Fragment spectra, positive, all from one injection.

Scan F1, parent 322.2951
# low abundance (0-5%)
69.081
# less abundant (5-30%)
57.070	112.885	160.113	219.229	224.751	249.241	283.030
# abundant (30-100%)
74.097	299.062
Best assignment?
Small ions: 74.097 C4H12N+, 57.070 C4H9+. Retention 258 s.

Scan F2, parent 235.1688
# less abundant (5-30%)
52.073	57.034 [C3H5O+]	121.101 [C9H13+]	135.879	179.071	179.106 [C11H15O2+]	179.143 [C12H19O+]	198.840	219.227	219.254
# abundant (30-100%)
57.071 [C4H9+]	235.169 [C15H23O2+ (precursor)]
Identity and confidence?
[M+H]+ of C15H22O2; best candidate, uncertain: 3,5-Ditert-butyl-4-hydroxybenzaldehyde, CC(C)(C)c1cc(C=O)cc(C(C)(C)C)c1O. Confidence 0.61. Retention 307 s.
Chance of each structure for C15H22O2 [M+H]+: 3,5-Ditert-butyl-4-hydroxybenzaldehyde, CC(C)(C)c1cc(C=O)cc(C(C)(C)C)c1O (0.61); 3,5-Di-tert-butylsalicylaldehyde, CC(C)(C)c1cc(C=O)c(O)c(C(C)(C)C)c1 (0.17); not listed (0.22)

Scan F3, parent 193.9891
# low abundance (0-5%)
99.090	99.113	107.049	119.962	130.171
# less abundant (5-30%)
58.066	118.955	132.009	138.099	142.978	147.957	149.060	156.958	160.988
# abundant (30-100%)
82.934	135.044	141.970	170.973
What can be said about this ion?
Likely inorganic or metal-containing ion. Confidence 0.80. Retention 242 s.

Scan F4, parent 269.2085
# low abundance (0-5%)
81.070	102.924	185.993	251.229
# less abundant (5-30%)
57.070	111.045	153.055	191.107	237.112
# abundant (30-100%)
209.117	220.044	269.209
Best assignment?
Small ions: 57.070 C4H9+. Retention 332 s.

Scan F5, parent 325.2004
# low abundance (0-5%)
115.039	121.100	125.060	181.050 [C9H9O4+]	181.121	209.140	251.127
# less abundant (5-30%)
57.071 [C4H9+]	111.044 [C6H7O2+]	153.054 [C8H9O3+]	191.107 [C12H15O2+]	269.138 [C14H21O5+]
# abundant (30-100%)
209.117 [C12H17O3+]	237.112 [C13H17O4+]
What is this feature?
Likely formula C18H28O5 ([M+H]+, ion C18H29O5+). Confidence 0.82. Retention 332 s.

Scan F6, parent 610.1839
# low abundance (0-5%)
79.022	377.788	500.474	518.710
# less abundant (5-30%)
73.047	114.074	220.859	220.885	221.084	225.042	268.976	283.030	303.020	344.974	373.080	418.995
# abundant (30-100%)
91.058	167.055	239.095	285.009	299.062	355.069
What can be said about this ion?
Likely siloxane background ion. Confidence 0.95. Retention 273 s.

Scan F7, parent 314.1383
# low abundance (0-5%)
64.050	66.000	74.097	80.061	142.069	142.853	225.190	268.063
# abundant (30-100%)
268.096 [C16H14NO3+]	286.107 [C16H16NO4+]
What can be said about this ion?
Likely Coumarin 314, CCOC(=O)c1cc2cc3c4c(c2oc1=O)CCCN4CCC3 (C18H19NO4, [M+H]+). Confidence 0.83. Retention 310 s.
Chance of each structure for C18H19NO4 [M+H]+: Coumarin 314, CCOC(=O)c1cc2cc3c4c(c2oc1=O)CCCN4CCC3 (0.83); not listed (0.17)

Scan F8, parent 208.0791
# low abundance (0-5%)
57.030	77.916	149.060	174.984
# less abundant (5-30%)
57.070 [C4H9+ (piece *CCCC)]	184.969
# abundant (30-100%)
152.016 [C7H6NOS+ (piece *n1sc2ccccc2c1=O)]	208.079 [C11H14NOS+ (precursor)]
Which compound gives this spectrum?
Likely 2-Butyl-1-2-benzisothiazolin-3-one, CCCCn1sc2ccccc2c1=O (C11H13NOS, [M+H]+). Confidence 0.82. Retention 268 s.
Chance of each structure for C11H13NOS [M+H]+: 2-Butyl-1-2-benzisothiazolin-3-one, CCCCn1sc2ccccc2c1=O (0.82); 2-(2-methylpropyl)-1,2-benzothiazol-3-one, CC(C)Cn1sc2ccccc2c1=O (0.04); not listed (0.14)

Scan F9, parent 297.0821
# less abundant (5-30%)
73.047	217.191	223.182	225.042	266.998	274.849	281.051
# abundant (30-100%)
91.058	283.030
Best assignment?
Likely iron adduct ion: FeC10H25O4S+. Confidence 0.68. Retention 271 s.

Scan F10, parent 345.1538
# low abundance (0-5%)
72.964	161.059	301.124
# less abundant (5-30%)
107.086 [C8H11+]	155.070 [C8H11O3+]	173.081 [C8H13O4+]
# abundant (30-100%)
69.034 [C4H5O+]	87.045 [C4H7O2+]
Which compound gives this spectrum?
Ion formula probably C16H25O8+. Confidence 0.81. Retention 260 s.

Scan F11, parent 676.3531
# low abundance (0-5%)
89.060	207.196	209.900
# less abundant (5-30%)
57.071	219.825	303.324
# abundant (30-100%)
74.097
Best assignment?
Small ions: 74.097 C4H12N+, 57.071 C4H9+. Retention 331 s.

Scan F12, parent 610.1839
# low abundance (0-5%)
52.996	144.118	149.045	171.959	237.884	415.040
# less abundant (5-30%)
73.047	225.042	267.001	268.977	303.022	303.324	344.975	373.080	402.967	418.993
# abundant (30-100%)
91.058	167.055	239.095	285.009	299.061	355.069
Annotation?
Likely siloxane background ion. Confidence 0.95. Retention 226 s.

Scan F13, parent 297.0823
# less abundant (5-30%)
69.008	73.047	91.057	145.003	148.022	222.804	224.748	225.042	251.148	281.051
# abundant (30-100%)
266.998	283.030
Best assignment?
Likely iron adduct ion: FeC10H25O4S+. Confidence 0.68. Retention 233 s.

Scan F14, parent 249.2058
# less abundant (5-30%)
57.070 [C4H9+]	71.933	161.096	226.043
# abundant (30-100%)
59.050 [C3H7O+]
Best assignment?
Likely formula C13H28O4 ([M+H]+, ion C13H29O4+). Class: Organooxygen compounds. Confidence 0.90. Retention 258 s.
Chance of each structure for C13H28O4 [M+H]+: Tri(propylene glycol) butyl ether, CCCCOCC(C)OCC(C)OCC(C)O (0.28); Tripropylene glycol butyl ether, CCCCOC(CC)OC(C)COC(O)CC (0.09); 1-[1-(2-butoxypropoxy)propan-2-yloxy]propan-2-ol, CCCCOC(C)COCC(C)OCC(C)O (0.05); not listed (0.58)

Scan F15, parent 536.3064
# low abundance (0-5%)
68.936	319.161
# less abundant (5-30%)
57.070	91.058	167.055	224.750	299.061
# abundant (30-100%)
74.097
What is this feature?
Candidate ion formulas, none certain: C25H46NO11+ (67% of fragment height). Under C25H46NO11+: assigned ions: 299.061 C9H15O11+, 167.055 C5H11O6+, 57.070 C4H9+. Retention 256 s.

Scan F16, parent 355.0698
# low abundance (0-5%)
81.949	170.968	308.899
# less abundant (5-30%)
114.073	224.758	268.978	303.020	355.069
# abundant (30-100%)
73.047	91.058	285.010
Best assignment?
Likely siloxane background ion. Confidence 0.95. Retention 280 s.

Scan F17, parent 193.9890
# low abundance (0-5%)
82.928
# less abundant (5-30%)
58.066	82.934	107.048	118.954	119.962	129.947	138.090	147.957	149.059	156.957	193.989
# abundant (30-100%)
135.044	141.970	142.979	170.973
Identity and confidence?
Likely inorganic or metal-containing ion. Confidence 0.80. Retention 284 s.

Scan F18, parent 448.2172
# low abundance (0-5%)
187.807	429.773
# less abundant (5-30%)
91.058	155.070 [C8H11O3+]	303.310
# abundant (30-100%)
69.034 [C4H5O+]
What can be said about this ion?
Ion formula probably C20H34NO10+. Confidence 0.51. Retention 315 s.

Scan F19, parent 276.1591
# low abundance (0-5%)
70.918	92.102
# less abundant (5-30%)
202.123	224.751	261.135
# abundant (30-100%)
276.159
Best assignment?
Ion formula probably C16H22NO3+. Retention 335 s.

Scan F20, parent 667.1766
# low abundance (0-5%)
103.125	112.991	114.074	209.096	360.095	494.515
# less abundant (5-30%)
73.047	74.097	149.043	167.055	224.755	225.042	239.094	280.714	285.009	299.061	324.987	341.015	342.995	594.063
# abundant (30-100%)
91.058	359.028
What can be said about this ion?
Likely siloxane background ion. Confidence 0.95. Retention 287 s.

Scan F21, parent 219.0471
# less abundant (5-30%)
105.045	139.118	177.126
# abundant (30-100%)
53.039 [C4H5+]	95.050 [C6H7O+]	141.000 [C6H5O2S+ (piece *S(=O)(=O)c1ccccc1)]	203.142	219.047 [C12H11O2S+ (precursor)]
Annotation?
Likely Diphenylsulfone, O=S(=O)(c1ccccc1)c1ccccc1 (C12H10O2S, [M+H]+). Class: Benzene and substituted derivatives. Confidence 0.88. Retention 272 s.
Chance of each structure for C12H10O2S [M+H]+: Diphenylsulfone, O=S(=O)(c1ccccc1)c1ccccc1 (0.88); not listed (0.12)

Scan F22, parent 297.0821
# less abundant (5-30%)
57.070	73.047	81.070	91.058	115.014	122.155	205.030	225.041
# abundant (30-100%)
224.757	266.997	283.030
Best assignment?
Likely iron adduct ion: FeC10H25O4S+. Confidence 0.68. Retention 329 s.

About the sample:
MS platform: Q Exactive HF
Run type: blank
Method: Q Exactive HF
Project: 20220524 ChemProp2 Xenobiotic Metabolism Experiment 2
